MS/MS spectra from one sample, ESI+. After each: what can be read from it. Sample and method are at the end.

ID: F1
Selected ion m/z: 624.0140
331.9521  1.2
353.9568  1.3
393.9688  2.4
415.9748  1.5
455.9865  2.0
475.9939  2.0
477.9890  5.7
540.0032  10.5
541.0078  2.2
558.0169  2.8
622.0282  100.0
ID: Likely inorganic or metal-containing ion. A better scan would help confirm this. (p = 0.71). It comes off at 0.1 min.

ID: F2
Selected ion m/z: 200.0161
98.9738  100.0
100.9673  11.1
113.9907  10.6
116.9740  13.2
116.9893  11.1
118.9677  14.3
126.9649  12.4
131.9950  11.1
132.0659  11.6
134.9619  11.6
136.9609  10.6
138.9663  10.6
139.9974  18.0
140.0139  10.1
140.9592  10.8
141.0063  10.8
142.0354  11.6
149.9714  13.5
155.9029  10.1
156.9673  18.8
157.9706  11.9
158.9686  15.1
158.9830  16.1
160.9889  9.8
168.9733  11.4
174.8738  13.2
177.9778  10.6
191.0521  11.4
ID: Neutral losses: CH5N to 168.9733, C3H6 to 157.9706, C2H4O2 to 139.9974. No confident formula. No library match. It comes off at 0.1 min.

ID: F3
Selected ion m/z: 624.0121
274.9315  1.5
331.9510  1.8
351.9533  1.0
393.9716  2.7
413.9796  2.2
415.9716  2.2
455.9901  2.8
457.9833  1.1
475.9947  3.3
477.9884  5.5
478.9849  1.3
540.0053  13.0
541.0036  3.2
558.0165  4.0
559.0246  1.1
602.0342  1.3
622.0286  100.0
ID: Likely inorganic or metal-containing ion. A better scan would help confirm this. (p = 0.56). It comes off at 0.2 min.

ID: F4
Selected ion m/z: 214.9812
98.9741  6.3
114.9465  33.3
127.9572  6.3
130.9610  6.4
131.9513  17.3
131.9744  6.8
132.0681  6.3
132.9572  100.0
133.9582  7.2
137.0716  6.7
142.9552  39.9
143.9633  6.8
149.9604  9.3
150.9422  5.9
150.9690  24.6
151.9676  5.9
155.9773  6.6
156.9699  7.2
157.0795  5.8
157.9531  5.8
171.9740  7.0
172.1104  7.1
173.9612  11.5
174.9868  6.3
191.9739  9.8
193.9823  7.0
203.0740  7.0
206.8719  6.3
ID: Likely inorganic or metal-containing ion. (p = 0.80). It comes off at 0.2 min.

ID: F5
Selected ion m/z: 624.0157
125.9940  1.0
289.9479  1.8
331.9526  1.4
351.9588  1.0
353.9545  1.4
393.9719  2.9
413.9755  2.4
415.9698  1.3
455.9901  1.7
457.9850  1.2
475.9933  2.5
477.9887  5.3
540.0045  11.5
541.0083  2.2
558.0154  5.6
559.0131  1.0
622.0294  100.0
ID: Likely inorganic or metal-containing ion. A better scan would help confirm this. (p = 0.55). It comes off at 0.2 min.

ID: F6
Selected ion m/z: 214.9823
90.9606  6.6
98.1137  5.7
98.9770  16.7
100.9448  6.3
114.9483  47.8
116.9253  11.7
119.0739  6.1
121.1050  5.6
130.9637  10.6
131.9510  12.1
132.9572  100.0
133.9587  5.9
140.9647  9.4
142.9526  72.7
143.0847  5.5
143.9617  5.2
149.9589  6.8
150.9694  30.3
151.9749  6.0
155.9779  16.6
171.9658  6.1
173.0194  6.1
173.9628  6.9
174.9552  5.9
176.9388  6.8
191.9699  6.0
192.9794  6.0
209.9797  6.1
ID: Likely inorganic or metal-containing ion. (p = 0.80). It comes off at 0.2 min.

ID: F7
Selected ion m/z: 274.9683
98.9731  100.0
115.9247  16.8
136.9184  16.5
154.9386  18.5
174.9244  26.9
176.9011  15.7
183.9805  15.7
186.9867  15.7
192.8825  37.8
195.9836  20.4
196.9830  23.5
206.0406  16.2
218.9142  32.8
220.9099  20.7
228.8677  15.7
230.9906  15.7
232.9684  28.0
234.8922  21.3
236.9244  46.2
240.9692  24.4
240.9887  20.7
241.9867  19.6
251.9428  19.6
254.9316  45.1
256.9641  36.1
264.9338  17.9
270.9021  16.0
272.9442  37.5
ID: Likely inorganic or metal-containing ion. A better scan would help confirm this. (p = 0.78). It comes off at 0.2 min.

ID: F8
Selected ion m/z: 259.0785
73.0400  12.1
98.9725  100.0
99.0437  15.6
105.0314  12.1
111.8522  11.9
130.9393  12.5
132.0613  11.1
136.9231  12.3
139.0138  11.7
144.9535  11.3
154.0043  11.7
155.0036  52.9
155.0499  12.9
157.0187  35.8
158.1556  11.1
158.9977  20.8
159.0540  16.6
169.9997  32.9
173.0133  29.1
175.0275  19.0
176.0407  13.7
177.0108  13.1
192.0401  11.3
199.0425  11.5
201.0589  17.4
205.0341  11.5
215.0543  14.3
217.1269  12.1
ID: Small ions: 73.0400 C2H5N2O+. No confident formula. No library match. It comes off at 0.6 min.

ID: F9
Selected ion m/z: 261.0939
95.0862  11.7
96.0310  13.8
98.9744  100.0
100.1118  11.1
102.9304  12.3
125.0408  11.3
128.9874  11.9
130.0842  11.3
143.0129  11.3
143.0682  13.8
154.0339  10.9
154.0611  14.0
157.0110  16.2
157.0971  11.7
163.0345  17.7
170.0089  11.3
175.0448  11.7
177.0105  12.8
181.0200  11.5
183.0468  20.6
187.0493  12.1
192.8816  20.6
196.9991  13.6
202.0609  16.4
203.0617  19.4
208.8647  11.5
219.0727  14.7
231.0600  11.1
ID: Neutral losses: C6H6 to 183.0468. Small ions: 95.0862 C7H11+. No confident formula. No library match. It comes off at 0.6 min.

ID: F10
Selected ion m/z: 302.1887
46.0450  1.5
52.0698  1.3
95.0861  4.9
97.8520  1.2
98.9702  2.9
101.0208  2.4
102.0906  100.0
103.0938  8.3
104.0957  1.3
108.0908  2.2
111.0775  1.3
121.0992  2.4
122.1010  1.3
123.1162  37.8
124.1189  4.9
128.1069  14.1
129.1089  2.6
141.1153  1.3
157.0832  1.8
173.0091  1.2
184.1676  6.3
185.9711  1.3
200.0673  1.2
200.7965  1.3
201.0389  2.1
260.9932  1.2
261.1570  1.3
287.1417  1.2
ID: Tentative formulas, best first: C14H28N3O2S+ (score 0.11, explains 61%). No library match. It comes off at 0.9 min.

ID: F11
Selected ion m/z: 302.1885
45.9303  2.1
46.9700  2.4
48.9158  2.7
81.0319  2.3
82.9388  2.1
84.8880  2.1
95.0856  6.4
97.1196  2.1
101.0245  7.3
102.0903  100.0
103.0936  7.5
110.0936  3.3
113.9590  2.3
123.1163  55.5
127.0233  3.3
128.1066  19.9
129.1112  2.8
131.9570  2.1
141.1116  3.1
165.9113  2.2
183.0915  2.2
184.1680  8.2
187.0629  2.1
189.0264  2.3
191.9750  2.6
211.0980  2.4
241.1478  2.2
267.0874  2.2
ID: Tentative formulas, best first: C15H29NO3P+ (score 0.13, explains 62%). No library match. It comes off at 0.9 min.

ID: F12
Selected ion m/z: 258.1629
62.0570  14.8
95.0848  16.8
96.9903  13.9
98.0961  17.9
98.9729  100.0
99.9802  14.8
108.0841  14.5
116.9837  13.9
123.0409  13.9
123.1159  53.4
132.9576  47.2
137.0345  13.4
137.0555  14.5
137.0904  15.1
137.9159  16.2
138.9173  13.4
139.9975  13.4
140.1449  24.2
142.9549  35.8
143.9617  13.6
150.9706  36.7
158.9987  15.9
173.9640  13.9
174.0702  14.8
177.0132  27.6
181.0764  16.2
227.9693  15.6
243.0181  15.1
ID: Small ions: 140.1449 C9H18N+, 98.0961 C6H12N+. No confident formula. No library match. It comes off at 1.0 min.

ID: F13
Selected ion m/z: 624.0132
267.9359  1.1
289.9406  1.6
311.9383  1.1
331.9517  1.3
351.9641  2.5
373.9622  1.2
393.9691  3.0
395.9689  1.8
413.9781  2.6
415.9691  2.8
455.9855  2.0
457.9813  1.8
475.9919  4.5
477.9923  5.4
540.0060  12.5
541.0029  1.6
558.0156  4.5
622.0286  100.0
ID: Likely inorganic or metal-containing ion. A better scan would help confirm this. (p = 0.78). It comes off at 1.3 min.

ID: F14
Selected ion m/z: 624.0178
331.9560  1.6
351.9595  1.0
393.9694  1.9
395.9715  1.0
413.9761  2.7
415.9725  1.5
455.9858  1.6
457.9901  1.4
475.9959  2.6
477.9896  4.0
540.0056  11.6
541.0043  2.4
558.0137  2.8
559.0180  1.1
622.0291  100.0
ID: Likely inorganic or metal-containing ion. A better scan would help confirm this. (p = 0.78). It comes off at 1.3 min.

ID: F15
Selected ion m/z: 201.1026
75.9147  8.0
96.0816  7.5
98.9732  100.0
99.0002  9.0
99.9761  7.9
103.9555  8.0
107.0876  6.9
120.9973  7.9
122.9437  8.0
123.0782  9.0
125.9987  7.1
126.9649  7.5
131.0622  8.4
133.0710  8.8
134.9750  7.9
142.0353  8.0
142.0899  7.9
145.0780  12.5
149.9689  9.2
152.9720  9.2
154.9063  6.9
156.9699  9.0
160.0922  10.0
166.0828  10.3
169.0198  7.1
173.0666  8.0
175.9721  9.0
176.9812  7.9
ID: Ion formula probably C12H13N2O+. This ion alone may not settle the call. Some main peaks are unassigned, so the spectrum may be mixed. It comes off at 1.8 min.

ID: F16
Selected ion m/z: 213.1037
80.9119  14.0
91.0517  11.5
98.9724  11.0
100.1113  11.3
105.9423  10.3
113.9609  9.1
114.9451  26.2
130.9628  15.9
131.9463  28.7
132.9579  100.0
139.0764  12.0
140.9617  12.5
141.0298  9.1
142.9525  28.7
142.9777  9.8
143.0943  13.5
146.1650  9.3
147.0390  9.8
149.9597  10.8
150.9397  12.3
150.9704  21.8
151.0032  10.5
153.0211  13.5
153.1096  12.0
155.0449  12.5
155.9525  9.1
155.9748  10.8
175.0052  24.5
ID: Small ions: 100.1113 C6H14N+. No confident formula. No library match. It comes off at 2.0 min.

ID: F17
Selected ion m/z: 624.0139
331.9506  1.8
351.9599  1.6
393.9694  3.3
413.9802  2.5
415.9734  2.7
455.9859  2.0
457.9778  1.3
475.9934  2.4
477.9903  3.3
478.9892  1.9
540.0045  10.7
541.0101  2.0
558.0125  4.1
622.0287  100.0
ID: Likely inorganic or metal-containing ion. A better scan would help confirm this. (p = 0.61). It comes off at 2.3 min.

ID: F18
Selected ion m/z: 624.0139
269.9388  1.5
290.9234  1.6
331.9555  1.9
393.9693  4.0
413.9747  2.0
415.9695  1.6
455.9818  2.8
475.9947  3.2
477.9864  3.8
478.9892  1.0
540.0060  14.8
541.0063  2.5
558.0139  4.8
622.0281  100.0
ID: Likely inorganic or metal-containing ion. (p = 0.80). It comes off at 2.5 min.

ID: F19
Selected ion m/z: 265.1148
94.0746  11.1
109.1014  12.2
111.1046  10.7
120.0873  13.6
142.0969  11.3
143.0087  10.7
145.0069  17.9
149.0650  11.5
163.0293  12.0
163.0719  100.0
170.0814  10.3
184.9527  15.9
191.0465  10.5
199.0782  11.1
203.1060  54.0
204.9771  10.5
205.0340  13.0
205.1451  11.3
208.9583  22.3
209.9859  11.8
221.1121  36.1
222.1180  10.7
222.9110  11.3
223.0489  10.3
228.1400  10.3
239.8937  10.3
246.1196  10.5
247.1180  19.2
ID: No confident formula. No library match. It comes off at 2.5 min.

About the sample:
Acquired on: impact
Material: sea spray aerosol
Method: injection 10 uL
Extract: aerosol headspace collection
Study: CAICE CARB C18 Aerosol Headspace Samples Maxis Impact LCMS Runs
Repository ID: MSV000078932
